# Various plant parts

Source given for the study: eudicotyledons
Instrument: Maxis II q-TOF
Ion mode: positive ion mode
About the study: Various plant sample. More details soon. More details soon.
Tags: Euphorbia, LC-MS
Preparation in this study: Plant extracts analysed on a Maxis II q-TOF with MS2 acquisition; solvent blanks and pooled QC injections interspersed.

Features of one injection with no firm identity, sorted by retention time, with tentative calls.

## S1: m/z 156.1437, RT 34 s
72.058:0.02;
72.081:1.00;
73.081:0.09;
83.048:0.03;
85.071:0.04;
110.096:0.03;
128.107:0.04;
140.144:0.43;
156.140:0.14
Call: Unassigned.

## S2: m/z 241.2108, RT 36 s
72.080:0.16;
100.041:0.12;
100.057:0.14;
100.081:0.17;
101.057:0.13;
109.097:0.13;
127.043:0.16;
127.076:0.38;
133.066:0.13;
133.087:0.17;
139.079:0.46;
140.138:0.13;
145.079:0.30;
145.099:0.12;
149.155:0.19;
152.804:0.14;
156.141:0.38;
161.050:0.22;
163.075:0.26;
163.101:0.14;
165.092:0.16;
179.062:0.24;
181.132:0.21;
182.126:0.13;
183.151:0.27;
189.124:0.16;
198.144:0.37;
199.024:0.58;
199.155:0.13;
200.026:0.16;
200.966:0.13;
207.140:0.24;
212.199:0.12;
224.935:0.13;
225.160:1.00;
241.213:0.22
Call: No confident match or formula.

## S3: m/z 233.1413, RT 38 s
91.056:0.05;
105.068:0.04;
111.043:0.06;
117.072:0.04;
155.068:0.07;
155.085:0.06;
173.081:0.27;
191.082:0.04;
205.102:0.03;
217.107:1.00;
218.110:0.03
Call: Formula candidates: C12H17N4O+ (score 0.11, explains 62%).

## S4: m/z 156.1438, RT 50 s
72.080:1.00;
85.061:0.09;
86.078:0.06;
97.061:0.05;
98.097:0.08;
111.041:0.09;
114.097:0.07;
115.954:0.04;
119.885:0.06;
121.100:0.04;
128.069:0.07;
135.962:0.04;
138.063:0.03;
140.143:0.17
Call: No annotation.

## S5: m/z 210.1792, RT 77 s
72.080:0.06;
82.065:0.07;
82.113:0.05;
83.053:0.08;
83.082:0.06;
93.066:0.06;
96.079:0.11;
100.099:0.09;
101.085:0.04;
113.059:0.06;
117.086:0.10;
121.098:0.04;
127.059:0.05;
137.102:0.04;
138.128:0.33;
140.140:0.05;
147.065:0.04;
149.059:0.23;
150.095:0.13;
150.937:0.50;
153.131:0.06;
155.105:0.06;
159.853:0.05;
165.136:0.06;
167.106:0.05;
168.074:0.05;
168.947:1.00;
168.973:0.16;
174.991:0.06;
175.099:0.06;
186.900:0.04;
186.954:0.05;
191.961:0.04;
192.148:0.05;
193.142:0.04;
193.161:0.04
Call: Not annotated.

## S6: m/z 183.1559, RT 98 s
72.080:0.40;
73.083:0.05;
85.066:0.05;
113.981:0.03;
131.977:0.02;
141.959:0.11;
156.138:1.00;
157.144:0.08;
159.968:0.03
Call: Fragments with one fitting formula: 72.080 C4H10N+.

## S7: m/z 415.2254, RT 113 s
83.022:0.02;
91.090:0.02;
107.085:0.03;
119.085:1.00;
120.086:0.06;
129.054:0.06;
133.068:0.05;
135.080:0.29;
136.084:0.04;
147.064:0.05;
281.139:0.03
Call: Formula candidates: C20H35N2O5S+ (score 0.17, explains 83%).

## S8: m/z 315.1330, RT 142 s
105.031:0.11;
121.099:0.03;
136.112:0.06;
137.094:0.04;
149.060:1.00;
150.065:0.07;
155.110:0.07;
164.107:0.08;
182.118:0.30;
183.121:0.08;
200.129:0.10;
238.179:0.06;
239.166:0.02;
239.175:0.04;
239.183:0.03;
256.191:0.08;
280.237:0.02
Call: Formula candidates: C17H19N2O4+ (score 0.54, explains 63%). Top candidate: [M+H]+ of C17H18N2O4. If C17H19N2O4+: main product ions: 164.107 C10H14NO+, 149.060 C9H9O2+, 136.112 C9H14N+, 105.031 C2H5N2O3+.

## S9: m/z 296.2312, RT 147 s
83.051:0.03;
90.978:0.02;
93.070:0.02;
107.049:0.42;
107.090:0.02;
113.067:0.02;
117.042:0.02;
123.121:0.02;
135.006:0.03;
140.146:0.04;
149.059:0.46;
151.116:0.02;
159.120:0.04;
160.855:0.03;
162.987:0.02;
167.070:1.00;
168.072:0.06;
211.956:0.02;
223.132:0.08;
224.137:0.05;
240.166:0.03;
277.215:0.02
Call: Formula candidates: C16H30N3O2+ (score 0.09, explains 62%).

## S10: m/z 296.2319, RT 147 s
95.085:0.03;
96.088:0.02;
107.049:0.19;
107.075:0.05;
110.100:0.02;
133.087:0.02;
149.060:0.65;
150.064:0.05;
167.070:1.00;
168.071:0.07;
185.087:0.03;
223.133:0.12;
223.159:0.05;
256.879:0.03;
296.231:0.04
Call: Formula candidates: C16H30N3O2+ (score 0.16, explains 57%).

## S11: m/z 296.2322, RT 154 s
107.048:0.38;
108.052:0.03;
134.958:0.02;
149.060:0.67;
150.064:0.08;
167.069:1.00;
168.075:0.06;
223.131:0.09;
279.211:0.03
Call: Formula candidates: C16H30N3O2+ (score 0.33, explains 68%).

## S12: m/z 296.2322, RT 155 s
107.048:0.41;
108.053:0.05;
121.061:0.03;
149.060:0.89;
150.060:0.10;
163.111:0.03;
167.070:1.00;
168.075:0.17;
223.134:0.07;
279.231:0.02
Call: Formula candidates: C16H30N3O2+ (score 0.20, explains 72%).

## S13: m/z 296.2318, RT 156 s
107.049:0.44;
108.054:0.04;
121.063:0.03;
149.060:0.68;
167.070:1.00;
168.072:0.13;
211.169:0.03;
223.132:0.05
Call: Formula candidates: C16H30N3O2+ (score 0.11, explains 71%).

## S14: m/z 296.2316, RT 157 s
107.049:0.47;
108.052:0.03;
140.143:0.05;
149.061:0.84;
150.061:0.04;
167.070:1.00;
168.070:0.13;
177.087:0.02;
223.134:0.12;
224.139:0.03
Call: Fragments with one fitting formula: 140.143 C9H18N+. Formula candidates: C16H30N3O2+ (score 0.28, explains 64%).

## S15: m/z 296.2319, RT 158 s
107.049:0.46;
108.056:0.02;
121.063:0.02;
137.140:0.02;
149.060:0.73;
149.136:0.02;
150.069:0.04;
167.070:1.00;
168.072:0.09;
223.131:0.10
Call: Formula candidates: C16H30N3O2+ (score 0.24, explains 72%).
